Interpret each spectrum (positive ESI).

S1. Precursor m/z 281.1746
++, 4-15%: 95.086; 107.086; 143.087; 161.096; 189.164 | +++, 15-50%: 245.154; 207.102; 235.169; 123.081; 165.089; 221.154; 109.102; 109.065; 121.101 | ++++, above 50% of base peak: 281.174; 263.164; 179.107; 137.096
Tentative composition C16H25O4+. Estimated probability 0.84. Observed at 8.2 min.
Assigned peaks: 95.086: C7H11+ | 107.086: C8H11+ | 109.065: C7H9O+ | 109.102: C8H13+ | 143.087: C11H11+ | 161.096: C11H13O+ | 179.107: C11H15O2+ | 189.164: C14H21+ (C2H4O4 lost) | 207.102: C12H15O3+ (C4H10O lost) | 221.154: C14H21O2+ (C2H4O2 lost) | 235.169: C15H23O2+ (CH2O2 lost) | 245.154: C16H21O2+ (2 H2O lost) | 263.164: C16H23O3+ (H2O lost) | 281.174: C16H25O4+ precursor

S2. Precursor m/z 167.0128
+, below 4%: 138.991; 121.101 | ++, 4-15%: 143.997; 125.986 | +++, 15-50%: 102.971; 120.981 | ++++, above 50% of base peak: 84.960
Likely inorganic or metal-containing ion. Estimated probability 0.80. Observed at 8.2 min.

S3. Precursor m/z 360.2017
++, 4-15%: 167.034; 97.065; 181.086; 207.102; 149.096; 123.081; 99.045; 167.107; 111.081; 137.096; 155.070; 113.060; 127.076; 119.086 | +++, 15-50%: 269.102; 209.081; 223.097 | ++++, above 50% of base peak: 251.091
Tentative composition C17H30NO7+. Much of the strong signal is not assigned to this ion. Observed at 8.3 min.

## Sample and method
Acquired on: Q Exactive
Run type: blank
Method: positive mode
Project: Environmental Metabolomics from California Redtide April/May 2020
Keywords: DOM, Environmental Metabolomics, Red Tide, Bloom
